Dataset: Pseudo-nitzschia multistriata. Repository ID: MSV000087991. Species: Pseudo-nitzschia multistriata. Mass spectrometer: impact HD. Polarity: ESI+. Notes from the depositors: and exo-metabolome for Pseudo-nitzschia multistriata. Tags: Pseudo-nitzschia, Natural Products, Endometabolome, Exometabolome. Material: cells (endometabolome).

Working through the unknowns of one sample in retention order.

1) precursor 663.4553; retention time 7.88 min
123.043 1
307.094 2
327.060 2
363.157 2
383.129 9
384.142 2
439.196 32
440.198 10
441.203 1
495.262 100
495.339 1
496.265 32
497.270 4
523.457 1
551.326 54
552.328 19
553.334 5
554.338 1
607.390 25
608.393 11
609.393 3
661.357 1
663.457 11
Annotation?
Precursor loses C4H8 to 607.390. Composition C42H64O4P+; not identified further. A better scan would help confirm this.

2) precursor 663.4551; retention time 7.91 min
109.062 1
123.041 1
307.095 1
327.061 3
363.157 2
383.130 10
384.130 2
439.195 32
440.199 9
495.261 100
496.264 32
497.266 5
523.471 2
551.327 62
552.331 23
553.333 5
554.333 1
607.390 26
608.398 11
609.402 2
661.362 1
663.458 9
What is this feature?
Precursor loses C4H8 to 607.390. Composition C42H64O4P+; not identified further. A better scan would help confirm this. Some main peaks are unassigned, so the spectrum may be mixed.

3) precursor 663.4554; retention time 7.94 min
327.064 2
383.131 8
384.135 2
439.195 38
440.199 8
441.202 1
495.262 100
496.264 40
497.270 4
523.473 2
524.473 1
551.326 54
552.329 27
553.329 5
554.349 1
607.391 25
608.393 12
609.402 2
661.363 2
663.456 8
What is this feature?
Precursor loses C4H8 to 607.391. Composition C42H64O4P+; not identified further. A better scan would help confirm this.

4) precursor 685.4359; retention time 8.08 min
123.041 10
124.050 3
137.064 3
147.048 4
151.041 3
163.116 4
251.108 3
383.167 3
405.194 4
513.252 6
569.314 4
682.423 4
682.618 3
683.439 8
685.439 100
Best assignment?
Composition C42H63NaO4P+; not identified further. This ion alone may not settle the call.

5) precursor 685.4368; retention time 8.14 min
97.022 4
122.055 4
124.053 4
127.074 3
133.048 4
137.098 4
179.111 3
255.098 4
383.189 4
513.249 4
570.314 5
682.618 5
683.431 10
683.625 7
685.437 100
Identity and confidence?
Composition C42H63NaO4P+; not identified further. This ion alone may not settle the call.

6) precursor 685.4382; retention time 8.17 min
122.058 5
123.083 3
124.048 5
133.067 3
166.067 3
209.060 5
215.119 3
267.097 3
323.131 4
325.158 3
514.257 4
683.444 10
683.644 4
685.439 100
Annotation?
Composition C42H63NaO4P+; not identified further. This ion alone may not settle the call.

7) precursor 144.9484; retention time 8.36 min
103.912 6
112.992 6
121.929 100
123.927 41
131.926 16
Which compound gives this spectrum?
Likely inorganic or metal-containing ion. (p = 0.80)

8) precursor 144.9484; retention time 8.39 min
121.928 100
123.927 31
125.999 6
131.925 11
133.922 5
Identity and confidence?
Likely inorganic or metal-containing ion. (p = 0.80)

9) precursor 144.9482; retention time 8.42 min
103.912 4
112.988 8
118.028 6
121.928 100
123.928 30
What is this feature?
Likely inorganic or metal-containing ion. (p = 0.80)

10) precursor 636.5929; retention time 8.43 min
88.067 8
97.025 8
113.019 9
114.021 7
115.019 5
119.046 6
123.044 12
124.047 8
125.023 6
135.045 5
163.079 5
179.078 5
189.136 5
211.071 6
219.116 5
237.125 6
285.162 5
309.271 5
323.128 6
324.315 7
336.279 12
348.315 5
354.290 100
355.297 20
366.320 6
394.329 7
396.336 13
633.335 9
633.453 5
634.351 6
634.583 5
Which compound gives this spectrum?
Fragments with one fitting formula: 125.023 C6H5O3+, 123.044 C7H7O2+.

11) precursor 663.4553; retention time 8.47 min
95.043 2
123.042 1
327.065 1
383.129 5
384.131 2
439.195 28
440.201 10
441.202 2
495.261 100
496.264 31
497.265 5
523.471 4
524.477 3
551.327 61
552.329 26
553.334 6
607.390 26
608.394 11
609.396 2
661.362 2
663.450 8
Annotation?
Precursor loses C4H8 to 607.390. Composition C42H64O4P+; not identified further. A better scan would help confirm this.

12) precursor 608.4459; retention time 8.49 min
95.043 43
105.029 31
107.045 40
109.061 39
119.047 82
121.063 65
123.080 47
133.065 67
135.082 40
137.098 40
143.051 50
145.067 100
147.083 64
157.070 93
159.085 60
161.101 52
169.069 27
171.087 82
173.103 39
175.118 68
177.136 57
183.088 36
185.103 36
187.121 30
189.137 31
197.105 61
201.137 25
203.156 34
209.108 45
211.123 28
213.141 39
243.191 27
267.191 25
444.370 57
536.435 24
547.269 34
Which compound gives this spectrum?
Fragments with one fitting formula: 173.103 C6H13N4O2+, 171.087 C6H11N4O2+.

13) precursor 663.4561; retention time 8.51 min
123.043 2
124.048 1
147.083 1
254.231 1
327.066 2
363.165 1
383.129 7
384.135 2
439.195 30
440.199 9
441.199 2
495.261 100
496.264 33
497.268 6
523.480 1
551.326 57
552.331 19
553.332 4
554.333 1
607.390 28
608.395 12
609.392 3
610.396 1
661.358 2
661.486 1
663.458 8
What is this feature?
Composition C42H64O4P+; not identified further. A better scan would help confirm this. Some main peaks are unassigned, so the spectrum may be mixed.

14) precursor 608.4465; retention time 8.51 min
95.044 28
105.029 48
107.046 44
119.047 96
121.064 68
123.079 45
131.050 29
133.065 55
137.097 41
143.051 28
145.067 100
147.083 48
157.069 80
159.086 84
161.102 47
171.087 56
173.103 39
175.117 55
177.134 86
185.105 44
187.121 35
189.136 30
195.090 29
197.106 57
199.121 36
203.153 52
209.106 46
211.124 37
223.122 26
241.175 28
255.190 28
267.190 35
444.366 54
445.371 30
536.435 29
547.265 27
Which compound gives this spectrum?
Fragments with one fitting formula: 173.103 C6H13N4O2+.

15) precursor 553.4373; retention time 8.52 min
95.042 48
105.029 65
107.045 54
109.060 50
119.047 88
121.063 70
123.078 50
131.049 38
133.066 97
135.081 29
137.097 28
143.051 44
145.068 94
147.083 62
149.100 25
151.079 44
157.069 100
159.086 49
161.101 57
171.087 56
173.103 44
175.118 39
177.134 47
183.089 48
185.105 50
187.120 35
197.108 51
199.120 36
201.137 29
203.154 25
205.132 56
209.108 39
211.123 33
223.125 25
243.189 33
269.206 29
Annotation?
Fragments with one fitting formula: 173.103 C6H13N4O2+, 171.087 C6H11N4O2+.

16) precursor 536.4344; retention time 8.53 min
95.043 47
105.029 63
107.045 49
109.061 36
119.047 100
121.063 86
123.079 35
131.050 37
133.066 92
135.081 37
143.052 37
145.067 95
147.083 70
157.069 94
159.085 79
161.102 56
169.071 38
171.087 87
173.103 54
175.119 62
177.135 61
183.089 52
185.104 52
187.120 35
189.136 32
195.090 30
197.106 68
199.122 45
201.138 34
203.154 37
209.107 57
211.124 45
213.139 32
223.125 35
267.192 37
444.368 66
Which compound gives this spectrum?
Fragments with one fitting formula: 173.103 C6H13N4O2+, 171.087 C6H11N4O2+.
